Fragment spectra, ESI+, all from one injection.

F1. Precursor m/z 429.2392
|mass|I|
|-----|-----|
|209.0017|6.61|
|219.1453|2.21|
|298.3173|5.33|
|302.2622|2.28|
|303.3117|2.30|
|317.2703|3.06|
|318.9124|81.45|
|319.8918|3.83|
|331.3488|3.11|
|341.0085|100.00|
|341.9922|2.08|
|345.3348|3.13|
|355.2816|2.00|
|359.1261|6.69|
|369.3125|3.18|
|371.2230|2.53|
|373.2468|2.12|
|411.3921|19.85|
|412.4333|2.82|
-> Likely siloxane background ion. This scan alone may not settle the call. Confidence 0.93. RT 35.0 min.

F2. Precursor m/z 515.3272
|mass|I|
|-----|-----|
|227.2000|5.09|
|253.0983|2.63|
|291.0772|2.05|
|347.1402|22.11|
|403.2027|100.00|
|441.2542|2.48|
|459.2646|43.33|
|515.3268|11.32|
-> C31H48O4P+; most likely C31H47O4P as [M+H]+. No structure assigned. Confidence 0.85. RT 35.1 min.
Peak assignments: 515.3268 = C31H48O4P+ (precursor); 459.2646 = C27H40O4P+ (C4H8 lost); 403.2027 = C23H32O4P+; 347.1402 = C19H24O4P+

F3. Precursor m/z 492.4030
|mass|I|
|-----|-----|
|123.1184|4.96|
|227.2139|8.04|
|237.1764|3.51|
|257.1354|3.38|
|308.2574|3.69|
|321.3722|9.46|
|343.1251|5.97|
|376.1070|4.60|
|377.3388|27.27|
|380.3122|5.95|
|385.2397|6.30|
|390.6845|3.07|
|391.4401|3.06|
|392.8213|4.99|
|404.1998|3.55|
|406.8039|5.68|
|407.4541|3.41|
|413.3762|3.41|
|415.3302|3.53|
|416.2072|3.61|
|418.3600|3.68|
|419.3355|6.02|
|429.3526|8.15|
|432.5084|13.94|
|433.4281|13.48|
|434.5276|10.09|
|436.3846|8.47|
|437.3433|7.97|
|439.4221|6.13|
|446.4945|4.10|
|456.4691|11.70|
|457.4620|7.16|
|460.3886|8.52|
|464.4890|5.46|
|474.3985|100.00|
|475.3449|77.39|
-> Tentative composition C30H54NO4+. This scan alone may not settle the call. Confidence 0.82. RT 35.1 min.
Peak assignments: 474.3985 = C30H52NO3+ (H2O lost); 380.3122 = C23H42NO3+; 377.3388 = C25H45O2+; 123.1184 = C9H15+

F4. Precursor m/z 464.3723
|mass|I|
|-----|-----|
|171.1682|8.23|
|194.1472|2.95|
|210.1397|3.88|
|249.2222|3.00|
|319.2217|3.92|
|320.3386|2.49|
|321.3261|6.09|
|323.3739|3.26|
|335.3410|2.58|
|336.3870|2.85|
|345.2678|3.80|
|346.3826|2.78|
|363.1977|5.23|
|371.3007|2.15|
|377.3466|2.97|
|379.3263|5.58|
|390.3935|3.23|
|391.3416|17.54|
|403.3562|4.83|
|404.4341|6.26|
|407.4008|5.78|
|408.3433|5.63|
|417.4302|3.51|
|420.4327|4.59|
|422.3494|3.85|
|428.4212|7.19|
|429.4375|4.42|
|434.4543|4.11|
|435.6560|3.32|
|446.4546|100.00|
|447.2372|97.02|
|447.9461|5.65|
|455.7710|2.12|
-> The ion is C28H50NO4+. This scan alone may not settle the call. Much of the strong signal is not assigned to this ion. RT 35.2 min.

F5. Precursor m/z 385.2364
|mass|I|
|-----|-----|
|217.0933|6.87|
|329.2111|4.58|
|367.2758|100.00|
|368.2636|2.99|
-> The ion is C24H33O4+. This scan alone may not settle the call. Much of the strong signal is not assigned to this ion. RT 35.5 min.

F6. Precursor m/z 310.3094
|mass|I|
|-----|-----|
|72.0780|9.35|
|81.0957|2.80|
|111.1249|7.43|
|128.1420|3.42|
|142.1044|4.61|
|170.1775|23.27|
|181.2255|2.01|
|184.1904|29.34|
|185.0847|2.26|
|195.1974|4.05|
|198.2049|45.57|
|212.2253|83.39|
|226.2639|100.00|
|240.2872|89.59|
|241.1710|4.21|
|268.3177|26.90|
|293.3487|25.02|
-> Tentative composition C20H40NO+. This scan alone may not settle the call. Much of the strong signal is not assigned to this ion. RT 35.5 min.

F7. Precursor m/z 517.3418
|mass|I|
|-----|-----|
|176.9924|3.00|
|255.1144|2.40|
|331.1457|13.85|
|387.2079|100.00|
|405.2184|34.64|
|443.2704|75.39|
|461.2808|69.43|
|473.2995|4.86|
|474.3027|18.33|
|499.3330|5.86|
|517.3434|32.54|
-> Losses from the precursor: C4H8 to 461.2808. Formula candidates: C33H45N2O3+ (score 0.36, explains 91%). RT 35.5 min.

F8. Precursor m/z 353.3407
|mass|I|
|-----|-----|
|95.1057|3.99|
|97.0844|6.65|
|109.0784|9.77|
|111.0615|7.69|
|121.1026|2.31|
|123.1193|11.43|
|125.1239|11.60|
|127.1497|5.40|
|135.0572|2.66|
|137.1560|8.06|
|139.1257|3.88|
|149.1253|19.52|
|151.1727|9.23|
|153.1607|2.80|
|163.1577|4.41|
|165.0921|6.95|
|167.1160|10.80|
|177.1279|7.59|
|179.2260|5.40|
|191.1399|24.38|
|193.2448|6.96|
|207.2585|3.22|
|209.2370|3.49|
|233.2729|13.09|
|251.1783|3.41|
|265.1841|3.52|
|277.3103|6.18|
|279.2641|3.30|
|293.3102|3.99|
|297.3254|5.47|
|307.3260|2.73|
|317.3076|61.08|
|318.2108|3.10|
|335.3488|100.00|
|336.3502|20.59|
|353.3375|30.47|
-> The ion is C23H45O2+. This scan alone may not settle the call. Much of the strong signal is not assigned to this ion. RT 35.6 min.

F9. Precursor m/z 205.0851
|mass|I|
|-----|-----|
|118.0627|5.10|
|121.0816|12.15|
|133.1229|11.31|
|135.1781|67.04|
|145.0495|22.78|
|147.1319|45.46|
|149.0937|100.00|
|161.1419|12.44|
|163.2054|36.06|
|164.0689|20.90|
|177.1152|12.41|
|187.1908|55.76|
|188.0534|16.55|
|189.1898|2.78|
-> The ion is C12H13O3+. This scan alone may not settle the call. Much of the strong signal is not assigned to this ion. RT 35.8 min.

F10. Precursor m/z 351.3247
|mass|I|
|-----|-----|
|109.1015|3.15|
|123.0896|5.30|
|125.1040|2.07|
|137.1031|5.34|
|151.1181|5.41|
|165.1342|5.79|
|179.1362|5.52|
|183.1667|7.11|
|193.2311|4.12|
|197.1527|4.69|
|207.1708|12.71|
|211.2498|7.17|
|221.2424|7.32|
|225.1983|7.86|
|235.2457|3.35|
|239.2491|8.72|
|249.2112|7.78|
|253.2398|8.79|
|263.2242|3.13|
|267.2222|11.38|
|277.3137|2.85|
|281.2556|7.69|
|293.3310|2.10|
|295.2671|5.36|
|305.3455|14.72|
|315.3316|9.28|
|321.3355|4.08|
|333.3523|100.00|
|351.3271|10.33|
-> The ion is C23H43O2+. This scan alone may not settle the call. Much of the strong signal is not assigned to this ion. RT 36.0 min.

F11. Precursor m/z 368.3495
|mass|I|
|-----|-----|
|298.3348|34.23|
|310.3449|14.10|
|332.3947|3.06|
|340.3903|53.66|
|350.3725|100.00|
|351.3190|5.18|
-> Tentative composition C23H46NO2+. This scan alone may not settle the call. Much of the strong signal is not assigned to this ion. RT 36.1 min.

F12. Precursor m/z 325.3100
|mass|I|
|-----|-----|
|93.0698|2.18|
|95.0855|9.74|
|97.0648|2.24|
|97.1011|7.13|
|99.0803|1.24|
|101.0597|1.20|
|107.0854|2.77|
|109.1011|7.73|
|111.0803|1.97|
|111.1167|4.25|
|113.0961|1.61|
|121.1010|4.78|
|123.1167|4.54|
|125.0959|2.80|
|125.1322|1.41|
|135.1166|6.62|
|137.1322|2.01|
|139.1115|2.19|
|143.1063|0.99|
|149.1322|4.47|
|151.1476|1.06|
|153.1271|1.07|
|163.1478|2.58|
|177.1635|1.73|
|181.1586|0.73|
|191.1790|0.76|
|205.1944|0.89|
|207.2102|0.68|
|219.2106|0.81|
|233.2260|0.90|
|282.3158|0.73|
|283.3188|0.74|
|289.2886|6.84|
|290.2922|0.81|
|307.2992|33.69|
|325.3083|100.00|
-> C21H41O2+; most likely C21H40O2 as [M+H]+. No structure assigned. Likely class: Fatty Acyls. Confidence 0.94. RT 36.3 min.
Peak assignments: 325.3083 = C21H41O2+ (precursor); 307.2992 = C21H39O+ (H2O lost); 289.2886 = C21H37+ (2 H2O lost); 177.1635 = C13H21+; 163.1478 = C12H19+; 149.1322 = C11H17+; 139.1115 = C9H15O+; 137.1322 = C10H17+; 135.1166 = C10H15+; 125.1322 = C9H17+; 125.0959 = C8H13O+; 123.1167 = C9H15+; 121.1010 = C9H13+; 113.0961 = C7H13O+; 111.1167 = C8H15+; 111.0803 = C7H11O+; 109.1011 = C8H13+; 107.0854 = C8H11+; 97.1011 = C7H13+; 97.0648 = C6H9O+; 95.0855 = C7H11+; 93.0698 = C7H9+

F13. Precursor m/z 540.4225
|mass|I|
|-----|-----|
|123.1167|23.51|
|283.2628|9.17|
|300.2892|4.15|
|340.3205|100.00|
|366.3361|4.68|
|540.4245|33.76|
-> C31H58NO6+; most likely C31H57NO6 as [M+H]+. No structure assigned. This scan alone may not settle the call. Confidence 0.79. RT 36.4 min.
Possible structures for C31H57NO6 [M+H]+ (probability): CCCCCCCCCCCCCCCC(=O)OCCN1C(C)(C)CC(OC(=O)CCC(=O)O)CC1(C)C (in silico) 0.18; not listed 0.82
Peak assignments: 540.4245 = C31H58NO6+ (precursor); 366.3361 = C23H44NO2+; 340.3205 = C21H42NO2+; 300.2892 = C18H38NO2+; 283.2628 = C18H35O2+; 123.1167 = C9H15+

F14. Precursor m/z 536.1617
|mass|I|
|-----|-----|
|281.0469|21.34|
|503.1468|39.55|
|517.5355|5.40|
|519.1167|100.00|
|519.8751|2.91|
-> Likely siloxane background ion. This scan alone may not settle the call. Confidence 0.93. RT 36.4 min.

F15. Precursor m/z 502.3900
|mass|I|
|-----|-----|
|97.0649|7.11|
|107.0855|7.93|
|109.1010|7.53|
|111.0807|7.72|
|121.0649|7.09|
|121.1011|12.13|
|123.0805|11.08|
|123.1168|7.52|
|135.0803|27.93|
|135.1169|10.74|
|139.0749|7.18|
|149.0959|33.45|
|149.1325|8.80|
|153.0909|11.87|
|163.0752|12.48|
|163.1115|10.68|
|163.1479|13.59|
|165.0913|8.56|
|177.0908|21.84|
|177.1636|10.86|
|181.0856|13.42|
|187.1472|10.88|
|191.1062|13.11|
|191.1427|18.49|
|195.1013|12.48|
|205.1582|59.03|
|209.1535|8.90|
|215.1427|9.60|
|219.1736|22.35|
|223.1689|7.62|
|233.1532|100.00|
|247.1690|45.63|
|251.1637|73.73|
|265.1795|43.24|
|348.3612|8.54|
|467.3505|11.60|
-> Losses from the precursor: H2O + NH3 to 467.3505. Small ions: 149.1325 C11H17+, 135.1169 C10H15+. Formula candidates: C31H52NO4+ (score 0.29, explains 100%). RT 36.5 min.

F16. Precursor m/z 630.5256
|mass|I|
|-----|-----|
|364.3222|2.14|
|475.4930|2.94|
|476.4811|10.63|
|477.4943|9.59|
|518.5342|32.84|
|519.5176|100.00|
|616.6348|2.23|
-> Formula candidates: C36H72NO7+ (score 0.23, explains 71%). RT 36.5 min.

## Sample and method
Organism: Homo sapiens
MS platform: LTQ Orbitrap Velos
Preparation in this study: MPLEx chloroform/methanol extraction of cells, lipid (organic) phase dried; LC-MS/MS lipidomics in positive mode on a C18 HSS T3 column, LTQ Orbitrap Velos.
Run details: time: 24 h; method: lipidomics LC-MS/MS, HSST3 column, positive mode; treatment: icMERS-CoV infection; material: primary lung fibroblasts
Data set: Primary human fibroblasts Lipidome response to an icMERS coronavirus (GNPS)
